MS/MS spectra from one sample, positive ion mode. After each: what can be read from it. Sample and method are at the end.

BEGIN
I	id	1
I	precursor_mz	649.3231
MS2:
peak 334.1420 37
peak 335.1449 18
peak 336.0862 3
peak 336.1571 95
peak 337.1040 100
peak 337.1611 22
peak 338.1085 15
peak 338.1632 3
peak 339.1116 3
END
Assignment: Ion formula probably C38H46N2NaO6+. (p = 0.83). Elutes at 391 s.
Peak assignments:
  334.1420 C19H21NNaO3+
  336.1571 C19H23NNaO3+

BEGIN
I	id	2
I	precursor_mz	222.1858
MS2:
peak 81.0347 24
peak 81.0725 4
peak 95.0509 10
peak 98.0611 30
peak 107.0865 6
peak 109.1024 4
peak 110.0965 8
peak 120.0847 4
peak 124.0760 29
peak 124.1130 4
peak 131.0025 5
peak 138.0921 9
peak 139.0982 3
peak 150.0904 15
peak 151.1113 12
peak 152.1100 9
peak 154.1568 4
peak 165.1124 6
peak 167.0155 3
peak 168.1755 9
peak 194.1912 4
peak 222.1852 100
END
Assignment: Ion formula probably C14H24NO+. This spectrum alone may not be enough to confirm it. (p = 0.54). Elutes at 397 s.
Peak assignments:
  81.0347 C5H5O+ loss of C9H19N
  98.0611 C5H8NO+ loss of C9H16
  107.0865 C8H11+ loss of C6H13NO
  109.1024 C8H13+ loss of C6H11NO
  110.0965 C7H12N+ loss of C7H12O
  124.0760 C7H10NO+ loss of C7H14
  124.1130 C8H14N+ loss of C6H10O
  138.0921 C8H12NO+ loss of C6H12
  151.1113 C10H15O+ loss of C4H9N
  168.1755 C11H22N+ loss of C3H2O
  194.1912 C13H24N+ loss of CO
  222.1852 precursor

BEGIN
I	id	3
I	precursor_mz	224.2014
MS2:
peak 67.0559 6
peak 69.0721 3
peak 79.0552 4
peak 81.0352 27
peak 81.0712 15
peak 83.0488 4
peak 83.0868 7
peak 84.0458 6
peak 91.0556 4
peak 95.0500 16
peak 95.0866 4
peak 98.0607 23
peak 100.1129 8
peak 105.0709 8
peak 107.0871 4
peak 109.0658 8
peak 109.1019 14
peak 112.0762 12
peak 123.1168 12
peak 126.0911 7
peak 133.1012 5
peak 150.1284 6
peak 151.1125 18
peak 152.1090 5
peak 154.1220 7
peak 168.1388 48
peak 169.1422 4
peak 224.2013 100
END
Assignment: Likely the lipid FA 10:2 amide of isobutylamine (C14H25NO, [M+H]+). (p = 0.77). Elutes at 410 s.
Peak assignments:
  79.0552 C6H7+ loss of C8H19NO
  83.0488 C5H7O+ loss of C9H19N
  95.0500 C6H7O+ loss of C8H19N
  95.0866 C7H11+ loss of C7H15NO
  98.0607 C5H8NO+ loss of C9H18
  100.1129 C6H14N+ loss of C8H12O
  105.0709 C8H9+ loss of C6H17NO
  109.0658 C7H9O+ loss of C7H17N
  109.1019 C8H13+ loss of C6H13NO
  112.0762 C6H10NO+ loss of C8H16
  123.1168 C9H15+ loss of C5H11NO
  126.0911 C7H12NO+ loss of C7H14
  150.1284 C10H16N+ loss of C4H10O
  151.1125 C10H15O+ loss of C4H11N
  168.1388 C10H18NO+ loss of C4H8
  224.2013 precursor

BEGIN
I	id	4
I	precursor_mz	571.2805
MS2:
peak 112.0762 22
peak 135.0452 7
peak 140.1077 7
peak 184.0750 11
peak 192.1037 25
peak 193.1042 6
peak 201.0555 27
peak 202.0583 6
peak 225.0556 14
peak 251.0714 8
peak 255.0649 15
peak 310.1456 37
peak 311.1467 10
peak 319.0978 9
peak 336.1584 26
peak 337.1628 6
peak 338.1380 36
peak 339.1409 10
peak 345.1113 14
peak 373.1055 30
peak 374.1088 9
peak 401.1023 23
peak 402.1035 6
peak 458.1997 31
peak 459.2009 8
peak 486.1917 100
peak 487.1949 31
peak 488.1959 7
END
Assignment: Tentatively O=C(C=CC1C(C(=O)N2CCCCC2)C(C=Cc2ccc3c(c2)OCO3)C1c1ccc2c(c1)OCO2)N1CCCCC1 or a related isomer (C34H38N2O6, [M+H]+). Likely class: Benzodioxoles. (p = 0.52). Elutes at 433 s.
Candidates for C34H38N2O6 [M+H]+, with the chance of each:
  0.14 O=C(C1C=CC(c2ccc3c(c2)OCO3)C(C=Cc2ccc3c(c2)OCO3)C1C(=O)N1CCCCC1)N1CCCCC1
  0.05 O=C(C1C=CC(c2ccc3c(c2)OCO3)C(C(=O)N2CCCCC2)C1C=Cc1ccc2c(c1)OCO2)N1CCCCC1
  0.03 O=C(C=CC1C(C(=O)N2CCCCC2)C(C=Cc2ccc3c(c2)OCO3)C1c1ccc2c(c1)OCO2)N1CCCCC1
  0.03 O=C(C=CC1C(C(=O)N2CCCCC2)C=CC(c2ccc3c(c2)OCO3)C1c1ccc2c(c1)OCO2)N1CCCCC1
  0.75 other
Peak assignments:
  112.0762 C6H10NO+
  135.0452 C8H7O2+
  140.1077 C8H14NO+
  201.0555 C12H9O3+
  225.0556 C14H9O3+
  251.0714 C16H11O3+
  310.1456 C19H20NO3+
  319.0978 C20H15O4+
  336.1584 C18H24O6+•
  401.1023 C24H17O6+ loss of C10H22N2
  458.1997 C31H26N2O2+•
  486.1917 C29H28NO6+ loss of C5H11N

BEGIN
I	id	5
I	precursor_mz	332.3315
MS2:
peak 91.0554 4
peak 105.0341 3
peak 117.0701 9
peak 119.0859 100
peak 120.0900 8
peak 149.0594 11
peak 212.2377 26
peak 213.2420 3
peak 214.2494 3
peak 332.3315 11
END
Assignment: [M]+ of C23H42N; probably dodecyl-[(4-ethylphenyl)methyl]-dimethylazanium, CCCCCCCCCCCC[N+](C)(C)Cc1ccc(CC)cc1 or a near isomer. Likely class: Benzene and substituted derivatives. (p = 0.72). Elutes at 439 s.
Candidates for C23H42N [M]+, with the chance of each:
  0.72 dodecyl-[(4-ethylphenyl)methyl]-dimethylazanium, CCCCCCCCCCCC[N+](C)(C)Cc1ccc(CC)cc1
  0.28 other
Peak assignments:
  91.0554 C7H7+
  117.0701 C9H9+
  119.0859 C9H11+
  212.2377 C14H30N+ loss of C9H12
  332.3315 precursor

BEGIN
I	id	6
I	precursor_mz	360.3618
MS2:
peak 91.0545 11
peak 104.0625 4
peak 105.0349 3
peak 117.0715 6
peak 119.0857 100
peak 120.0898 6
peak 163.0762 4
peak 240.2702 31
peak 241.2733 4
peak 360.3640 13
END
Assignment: Tentatively (4-ethylphenyl)methyl-dimethyl-tetradecylazanium, CCCCCCCCCCCCCC[N+](C)(C)Cc1ccc(CC)cc1 or a related isomer (C25H46N, [M]+). Likely class: Benzene and substituted derivatives. (p = 0.61). Elutes at 478 s.
Candidates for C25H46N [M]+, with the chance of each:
  0.61 (4-ethylphenyl)methyl-dimethyl-tetradecylazanium, CCCCCCCCCCCCCC[N+](C)(C)Cc1ccc(CC)cc1
  0.39 other
Peak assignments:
  91.0545 C7H7+
  119.0857 C9H11+
  240.2702 C16H34N+ loss of C9H12
  360.3640 precursor

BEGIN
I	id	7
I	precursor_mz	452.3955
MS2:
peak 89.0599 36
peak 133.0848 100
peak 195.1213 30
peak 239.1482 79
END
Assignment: Ion formula probably C24H54NO6+. This spectrum alone may not be enough to confirm it. Elutes at 514 s.

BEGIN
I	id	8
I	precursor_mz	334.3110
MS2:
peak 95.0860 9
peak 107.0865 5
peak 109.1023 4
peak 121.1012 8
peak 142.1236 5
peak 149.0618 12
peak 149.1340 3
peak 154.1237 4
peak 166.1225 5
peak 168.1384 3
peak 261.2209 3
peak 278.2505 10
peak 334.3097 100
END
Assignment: Ion formula probably C22H40NO+. (p = 0.76). Elutes at 545 s.
Peak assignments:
  95.0860 C7H11+
  107.0865 C8H11+
  109.1023 C8H13+
  121.1012 C9H13+
  142.1236 C8H16NO+ loss of C14H24
  154.1237 C9H16NO+ loss of C13H24
  166.1225 C10H16NO+ loss of C12H24
  168.1384 C10H18NO+ loss of C12H22
  334.3097 precursor

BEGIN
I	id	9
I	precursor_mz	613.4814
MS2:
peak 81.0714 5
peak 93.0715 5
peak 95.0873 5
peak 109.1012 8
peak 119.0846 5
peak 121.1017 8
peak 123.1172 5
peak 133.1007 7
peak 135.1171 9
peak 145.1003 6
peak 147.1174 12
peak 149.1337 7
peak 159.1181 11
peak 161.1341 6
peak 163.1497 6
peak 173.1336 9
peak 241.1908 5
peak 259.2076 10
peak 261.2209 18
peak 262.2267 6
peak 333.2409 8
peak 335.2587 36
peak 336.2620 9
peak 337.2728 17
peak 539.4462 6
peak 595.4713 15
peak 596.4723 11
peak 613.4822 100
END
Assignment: Likely formula C39H64O5 ([M+H]+, ion C39H65O5+). Elutes at 577 s.

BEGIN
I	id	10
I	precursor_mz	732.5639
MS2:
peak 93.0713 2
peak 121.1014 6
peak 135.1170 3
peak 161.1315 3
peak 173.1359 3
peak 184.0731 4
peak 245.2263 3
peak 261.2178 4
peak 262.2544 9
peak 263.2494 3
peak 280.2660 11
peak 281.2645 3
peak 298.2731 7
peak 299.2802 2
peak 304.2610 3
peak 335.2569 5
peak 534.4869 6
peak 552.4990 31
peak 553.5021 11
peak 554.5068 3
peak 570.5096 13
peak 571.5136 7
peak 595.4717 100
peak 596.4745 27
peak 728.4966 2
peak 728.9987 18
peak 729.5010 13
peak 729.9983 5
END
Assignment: Composition C40H78NO10+; not identified further. A better scan would help confirm this. Much of the strong signal is not assigned to this ion. Elutes at 582 s.

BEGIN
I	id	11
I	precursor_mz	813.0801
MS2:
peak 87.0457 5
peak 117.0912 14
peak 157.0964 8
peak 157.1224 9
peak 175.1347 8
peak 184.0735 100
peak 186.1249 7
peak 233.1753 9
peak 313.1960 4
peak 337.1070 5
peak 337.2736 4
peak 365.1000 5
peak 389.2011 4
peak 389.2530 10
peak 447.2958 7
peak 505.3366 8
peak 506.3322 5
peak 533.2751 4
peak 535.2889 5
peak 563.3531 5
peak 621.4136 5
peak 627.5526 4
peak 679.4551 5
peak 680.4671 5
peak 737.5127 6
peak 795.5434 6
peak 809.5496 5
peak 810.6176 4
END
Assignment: Small ions: 157.1224 C9H17O2+, 117.0912 C6H13O2+. Elutes at 621 s.

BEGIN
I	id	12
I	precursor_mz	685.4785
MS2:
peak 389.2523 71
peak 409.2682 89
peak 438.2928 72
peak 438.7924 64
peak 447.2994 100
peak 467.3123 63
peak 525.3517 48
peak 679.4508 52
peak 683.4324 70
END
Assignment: Ion formula probably C38H70O8P+. This ion alone may not settle the call. Elutes at 723 s.

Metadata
Source given for the study: food metagenome
MS platform: maXis
Preparation in this study: Food samples extracted following Global FoodOmics protocol; analysed by untargeted LC-MS/MS on a maXis qTOF instrument; injection volume and dilution vary.
Material: blenham apricot
Study: GFOP - subsets - Qemistree
